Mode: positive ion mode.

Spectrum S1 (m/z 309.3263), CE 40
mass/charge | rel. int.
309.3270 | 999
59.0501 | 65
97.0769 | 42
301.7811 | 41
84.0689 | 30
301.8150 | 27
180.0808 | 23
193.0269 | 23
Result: Ion formula probably C20H41N2+. RT = 2.3 min

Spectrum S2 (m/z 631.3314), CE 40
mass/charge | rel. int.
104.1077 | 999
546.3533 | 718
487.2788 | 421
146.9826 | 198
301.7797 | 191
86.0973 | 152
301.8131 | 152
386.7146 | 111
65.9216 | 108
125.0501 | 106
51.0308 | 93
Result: Low-mass fragments fit 104.1077 C5H14NO+, 86.0973 C5H12N+. Commonly read as 104.1077 (choline), 86.0973 (leucine or isoleucine immonium), though other structures fit. RT = 2.3 min

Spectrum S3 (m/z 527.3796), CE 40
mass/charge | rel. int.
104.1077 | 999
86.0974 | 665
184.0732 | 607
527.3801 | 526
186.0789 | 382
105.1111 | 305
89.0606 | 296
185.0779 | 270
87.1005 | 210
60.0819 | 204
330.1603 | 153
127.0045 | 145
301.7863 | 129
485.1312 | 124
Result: Low-mass fragments fit 104.1077 C5H14NO+, 89.0606 C4H9O2+, 86.0974 C5H12N+. Commonly read as 104.1077 (choline), 89.0606 (polyethylene glycol unit), though other structures fit. RT = 2.3 min

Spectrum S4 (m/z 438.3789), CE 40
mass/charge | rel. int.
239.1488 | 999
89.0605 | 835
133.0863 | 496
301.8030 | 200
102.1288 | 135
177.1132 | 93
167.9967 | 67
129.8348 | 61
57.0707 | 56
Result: Ion C23H52NO6+, likely [M+NH4]+ of C23H48O6; structure open. Class: Organooxygen compounds. Confidence 0.87. RT = 2.3 min.
Assigned peaks: 57.0707 C4H9+
Ranked candidates for C23H48O6 [M+NH4]+: 2-[2-[2-[2-(2-tridecoxyethoxy)ethoxy]ethoxy]ethoxy]ethanol, CCCCCCCCCCCCCOCCOCCOCCOCCOCCO, p=13%; CCCCCCCCCCCC(C)OCCOCCOCCOCCOCCO (in silico), p=8%; CCCCCCCC(CCCCC)OCCOCCOCCOCCOCCO, p=3%; not listed, p=76%

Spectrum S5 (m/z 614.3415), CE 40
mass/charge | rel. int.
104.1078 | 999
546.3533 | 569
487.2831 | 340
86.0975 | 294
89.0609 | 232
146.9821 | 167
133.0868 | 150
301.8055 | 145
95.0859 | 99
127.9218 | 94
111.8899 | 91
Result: Low-mass fragments fit 133.0868 C6H13O3+, 104.1078 C5H14NO+, 95.0859 C7H11+. Commonly read as 104.1078 (choline), though other structures fit. RT = 2.3 min

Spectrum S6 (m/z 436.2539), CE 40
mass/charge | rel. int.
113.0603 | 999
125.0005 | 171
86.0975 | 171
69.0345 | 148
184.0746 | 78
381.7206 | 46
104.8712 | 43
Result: Tentatively C=C(C)C(=O)OCCOCCOCCOCCOCCOCCOC(=O)C(=C)C (C20H34O9, [M+NH4]+). Class: Carboxylic acids and derivatives. This scan alone may not settle the call. Confidence 0.56. The spectrum may be mixed. RT = 2.3 min.
Assigned peaks: 69.0345 C4H5O+; 113.0603 C6H9O2+
Ranked candidates for C20H34O9 [M+NH4]+: C=C(C)C(=O)OCCOCCOCCOCCOCCOCCOC(=O)C(=C)C, p=56%; not listed, p=44%

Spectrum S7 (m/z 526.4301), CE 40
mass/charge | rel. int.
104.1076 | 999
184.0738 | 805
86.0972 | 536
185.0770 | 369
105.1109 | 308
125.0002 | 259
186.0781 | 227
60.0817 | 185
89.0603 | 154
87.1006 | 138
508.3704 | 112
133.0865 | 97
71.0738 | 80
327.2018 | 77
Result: Low-mass fragments fit 133.0865 C6H13O3+, 104.1076 C5H14NO+, 89.0603 C4H9O2+, 86.0972 C5H12N+. Commonly read as 104.1076 (choline), 89.0603 (polyethylene glycol unit), though other structures fit. The spectrum may be mixed. RT = 2.3 min

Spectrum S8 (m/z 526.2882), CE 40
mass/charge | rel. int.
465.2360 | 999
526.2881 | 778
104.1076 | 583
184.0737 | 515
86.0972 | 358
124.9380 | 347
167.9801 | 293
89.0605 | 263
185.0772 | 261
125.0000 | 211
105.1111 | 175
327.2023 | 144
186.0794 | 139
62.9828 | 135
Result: Low-mass fragments fit 104.1076 C5H14NO+, 89.0605 C4H9O2+, 86.0972 C5H12N+. Commonly read as 104.1076 (choline), 89.0605 (polyethylene glycol unit), though other structures fit. The spectrum may be mixed. RT = 2.3 min

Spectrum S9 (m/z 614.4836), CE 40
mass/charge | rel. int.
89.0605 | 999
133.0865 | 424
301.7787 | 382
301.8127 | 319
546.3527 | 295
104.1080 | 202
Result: Ion formula probably C31H68NO10+. Confidence 0.72. RT = 2.3 min.
Assigned peaks: 89.0605 C4H9O2+; 133.0865 C6H13O3+

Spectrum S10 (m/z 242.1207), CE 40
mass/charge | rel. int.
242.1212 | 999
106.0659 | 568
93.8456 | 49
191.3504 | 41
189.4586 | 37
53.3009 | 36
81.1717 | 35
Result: Ion C12H20NO2S+, likely [M+H]+ of C12H19NO2S; structure open. Class: Benzene and substituted derivatives. This scan alone may not settle the call. Confidence 0.73. RT = 2.4 min.
Assigned peaks: 106.0659 C7H8N+; 242.1212 C12H20NO2S+ (precursor)

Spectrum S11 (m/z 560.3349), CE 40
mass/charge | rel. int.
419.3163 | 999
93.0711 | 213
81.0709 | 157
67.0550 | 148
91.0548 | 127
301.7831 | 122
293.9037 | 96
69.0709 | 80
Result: The ion is C28H51NO8P+. RT = 2.4 min

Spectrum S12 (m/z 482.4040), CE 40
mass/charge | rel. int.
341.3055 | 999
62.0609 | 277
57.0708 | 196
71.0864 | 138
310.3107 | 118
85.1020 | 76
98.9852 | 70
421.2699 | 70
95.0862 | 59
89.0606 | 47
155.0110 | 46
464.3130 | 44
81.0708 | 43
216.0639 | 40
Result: The ion is C25H56NO7+. This scan alone may not settle the call. Much of the strong signal is not assigned to this ion. The spectrum may be mixed. RT = 2.4 min

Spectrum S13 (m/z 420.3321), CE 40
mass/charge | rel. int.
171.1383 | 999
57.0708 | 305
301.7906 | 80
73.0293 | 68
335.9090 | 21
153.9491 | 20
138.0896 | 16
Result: [M+NH4]+ of C22H42O6, probably Triethylene glycol bis(2-ethylhexanoate), CCCCC(CC)C(=O)OCCOCCOCCOC(=O)C(CC)CCCC. Confidence 0.86. RT = 2.4 min.
Assigned peaks: 57.0708 C4H9+ (piece *CCCC); 73.0293 C3H5O2+; 171.1383 C10H19O2+ (piece *CCOC(=O)C(CC)CCCC)
Ranked candidates for C22H42O6 [M+NH4]+: Triethylene glycol bis(2-ethylhexanoate), CCCCC(CC)C(=O)OCCOCCOCCOC(=O)C(CC)CCCC, p=86%; not listed, p=14%

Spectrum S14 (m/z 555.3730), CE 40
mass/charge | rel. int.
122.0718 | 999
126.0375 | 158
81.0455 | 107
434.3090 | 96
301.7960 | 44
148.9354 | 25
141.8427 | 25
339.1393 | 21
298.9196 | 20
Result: Ion formula probably C32H51N4O2S+. Class: Diazines. Confidence 0.64. RT = 2.4 min.
Assigned peaks: 81.0455 C4H5N2+; 122.0718 C6H8N3+; 126.0375 C6H8NS+; 434.3090 C29H40NO2+
Ranked candidates for C32H51N4O2S [M]+: CCCCCC=CCC=CCCCCCCCCCC(=O)OCCc1sc[n+](Cc2cnc(C)nc2N)c1C (in silico), p=10%; CCCCCC=CCC=CCCCCCCCCCC(=O)Nc1nc(C)ncc1C[n+]1csc(CCO)c1C (in silico), p=3%; not listed, p=87%

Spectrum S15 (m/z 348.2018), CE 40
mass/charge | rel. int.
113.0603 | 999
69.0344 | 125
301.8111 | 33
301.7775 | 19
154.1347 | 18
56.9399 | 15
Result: Tentatively Tetraethylene glycol dimethacrylate, C=C(C)C(=O)OCCOCCOCCOCCOC(=O)C(=C)C or a related isomer (C16H26O7, [M+NH4]+). Class: Carboxylic acids and derivatives. Confidence 0.51. RT = 2.4 min.
Assigned peaks: 69.0344 C4H5O+; 113.0603 C6H9O2+
Ranked candidates for C16H26O7 [M+NH4]+: Tetraethylene glycol dimethacrylate, C=C(C)C(=O)OCCOCCOCCOCCOC(=O)C(=C)C, p=33%; C=C(C)C(=O)OCCOCC(OCC)OCCOC(=O)C(=C)C, p=4%; not listed, p=63%

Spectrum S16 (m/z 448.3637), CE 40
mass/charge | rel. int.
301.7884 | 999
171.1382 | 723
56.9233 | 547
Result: Ion formula probably C24H50NO6+. This scan alone may not settle the call. Much of the strong signal is not assigned to this ion. RT = 2.4 min

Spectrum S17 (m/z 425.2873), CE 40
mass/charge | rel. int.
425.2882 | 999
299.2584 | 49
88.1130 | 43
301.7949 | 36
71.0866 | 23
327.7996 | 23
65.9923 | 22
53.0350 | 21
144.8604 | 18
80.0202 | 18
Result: The ion is C22H42NaO6+. This ion alone may not settle the call. RT = 2.4 min

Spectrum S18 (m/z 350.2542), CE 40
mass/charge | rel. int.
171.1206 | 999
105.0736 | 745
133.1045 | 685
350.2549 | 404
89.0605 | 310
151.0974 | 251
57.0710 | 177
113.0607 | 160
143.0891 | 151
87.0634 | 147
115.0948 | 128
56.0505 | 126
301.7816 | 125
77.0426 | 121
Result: Low-mass fragments fit 151.0974 C6H15O4+, 113.0607 C6H9O2+, 89.0605 C4H9O2+. Commonly read as 89.0605 (polyethylene glycol unit), though other structures fit. RT = 2.4 min

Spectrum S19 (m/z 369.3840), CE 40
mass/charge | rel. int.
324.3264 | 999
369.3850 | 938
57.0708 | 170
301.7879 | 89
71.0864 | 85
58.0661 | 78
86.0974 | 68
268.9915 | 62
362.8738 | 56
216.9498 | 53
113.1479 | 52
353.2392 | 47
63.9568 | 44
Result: The ion is C23H49N2O+. This scan alone may not settle the call. RT = 2.4 min

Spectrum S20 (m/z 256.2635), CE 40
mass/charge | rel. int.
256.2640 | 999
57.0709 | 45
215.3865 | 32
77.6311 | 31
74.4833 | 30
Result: The ion is C16H34NO+. This scan alone may not settle the call. RT = 2.4 min

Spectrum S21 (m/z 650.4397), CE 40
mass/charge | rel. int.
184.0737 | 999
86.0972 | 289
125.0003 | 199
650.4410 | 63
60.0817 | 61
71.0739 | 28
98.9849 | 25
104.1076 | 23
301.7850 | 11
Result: Probably PC 25:1;O, C33H65NO9P, as [M]+. Confidence 0.70. RT = 2.4 min.
Assigned peaks: 60.0817 C3H10N+; 86.0972 C5H12N+; 125.0003 C2H6O4P+; 184.0737 C5H15NO4P+; 650.4410 C33H65NO9P+ (precursor)

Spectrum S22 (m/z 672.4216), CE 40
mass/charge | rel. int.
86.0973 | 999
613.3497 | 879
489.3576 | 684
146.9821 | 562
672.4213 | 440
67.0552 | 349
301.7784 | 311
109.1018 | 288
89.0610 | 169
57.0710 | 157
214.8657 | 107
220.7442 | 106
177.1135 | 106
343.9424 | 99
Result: Ion C33H64NNaO9P+, likely [M+Na]+ of C33H64NO9P; structure open. Class: Glycerophospholipids. Confidence 0.95. RT = 2.4 min.
Assigned peaks: 57.0710 C4H9+; 67.0552 C5H7+; 86.0973 C5H12N+; 109.1018 C8H13+; 146.9821 C2H5NaO4P+; 489.3576 C28H50NaO5+; 613.3497 C30H55NaO9P+; 672.4213 C33H64NNaO9P+ (precursor)

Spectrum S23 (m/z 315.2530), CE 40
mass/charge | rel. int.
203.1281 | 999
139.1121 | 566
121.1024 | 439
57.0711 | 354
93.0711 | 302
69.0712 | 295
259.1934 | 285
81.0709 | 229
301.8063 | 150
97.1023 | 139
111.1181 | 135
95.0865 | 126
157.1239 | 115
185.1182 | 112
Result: [M+H]+ of C18H34O4, probably Dibutyl sebacate, CCCCOC(=O)CCCCCCCCC(=O)OCCCC. Class: Fatty Acyls. Confidence 0.88. RT = 2.5 min.
Assigned peaks: 57.0711 C4H9+ (piece *CCCC); 69.0712 C5H9+; 81.0709 C6H9+; 93.0711 C7H9+; 95.0865 C7H11+; 97.1023 C7H13+; 111.1181 C8H15+; 121.1024 C9H13+; 139.1121 C9H15O+; 157.1239 C9H17O2+ (piece *CCCCC(=O)OCCCC); 185.1182 C10H17O3+; 203.1281 C10H19O4+
Ranked candidates for C18H34O4 [M+H]+: Dibutyl sebacate, CCCCOC(=O)CCCCCCCCC(=O)OCCCC, p=88%; not listed, p=12%

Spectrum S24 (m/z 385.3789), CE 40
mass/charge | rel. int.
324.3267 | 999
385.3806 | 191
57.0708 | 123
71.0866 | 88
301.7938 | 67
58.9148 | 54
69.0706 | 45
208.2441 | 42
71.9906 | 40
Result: Ion C23H49N2O2+, likely [M+H]+ of C23H48N2O2; structure open. RT = 2.5 min

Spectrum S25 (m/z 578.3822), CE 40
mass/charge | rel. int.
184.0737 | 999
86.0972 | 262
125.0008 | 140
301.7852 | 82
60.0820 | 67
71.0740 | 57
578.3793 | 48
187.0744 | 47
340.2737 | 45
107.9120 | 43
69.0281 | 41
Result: Ion C29H57NO8P+, likely [M+H]+ of C29H56NO8P; structure open. Class: Glycerophospholipids. Confidence 0.80. RT = 2.5 min.
Assigned peaks: 60.0820 C3H10N+; 86.0972 C5H12N+; 125.0008 C2H6O4P+; 184.0737 C5H15NO4P+; 187.0744 C5H16O5P+; 578.3793 C29H57NO8P+ (precursor)

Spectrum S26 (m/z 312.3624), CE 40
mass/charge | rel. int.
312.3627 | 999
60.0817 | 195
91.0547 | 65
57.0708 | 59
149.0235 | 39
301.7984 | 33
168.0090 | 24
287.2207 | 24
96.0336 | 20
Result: Tentatively trimethyl(octadecyl)azanium, CCCCCCCCCCCCCCCCCC[N+](C)(C)C or a related isomer (C21H46N, [M]+). Class: Organonitrogen compounds. Confidence 0.66. RT = 2.5 min.
Assigned peaks: 57.0708 C4H9+; 60.0817 C3H10N+; 312.3627 C21H46N+ (precursor)
Ranked candidates for C21H46N [M]+: trimethyl(octadecyl)azanium, CCCCCCCCCCCCCCCCCC[N+](C)(C)C, p=66%; not listed, p=34%

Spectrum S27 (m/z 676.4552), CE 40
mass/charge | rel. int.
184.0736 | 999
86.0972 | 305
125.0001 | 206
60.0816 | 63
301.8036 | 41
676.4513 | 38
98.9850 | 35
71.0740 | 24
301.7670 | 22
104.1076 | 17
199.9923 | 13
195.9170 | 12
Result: Ion formula probably C35H67NO9P+. RT = 2.6 min.
Assigned peaks: 60.0816 C3H10N+; 86.0972 C5H12N+; 125.0001 C2H6O4P+; 184.0736 C5H15NO4P+; 676.4513 C35H67NO9P+ (precursor)

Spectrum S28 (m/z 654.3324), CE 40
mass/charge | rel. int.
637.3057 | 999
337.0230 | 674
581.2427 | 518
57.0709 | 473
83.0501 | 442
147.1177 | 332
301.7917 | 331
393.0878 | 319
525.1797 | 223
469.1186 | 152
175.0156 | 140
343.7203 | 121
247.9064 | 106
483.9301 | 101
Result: Ion formula probably C33H54NO8P2+. This scan alone may not settle the call. RT = 2.6 min

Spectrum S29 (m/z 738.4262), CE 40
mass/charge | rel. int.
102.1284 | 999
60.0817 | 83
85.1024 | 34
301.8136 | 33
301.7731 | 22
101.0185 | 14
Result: Low-mass fragments fit 102.1284 C6H16N+, 60.0817 C3H10N+. Tentative formulas, best first: C35H64NO15+, score 0.24. RT = 2.6 min

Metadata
Organism: Homo sapiens; Rickettsia parkeri
MS platform: Thermo Q Exactive HF hybrid Orbitrap
Strain: A549
Material: A549 cells
Time: 4 days
Treatment: Rickettsia parkeri infection
Dataset: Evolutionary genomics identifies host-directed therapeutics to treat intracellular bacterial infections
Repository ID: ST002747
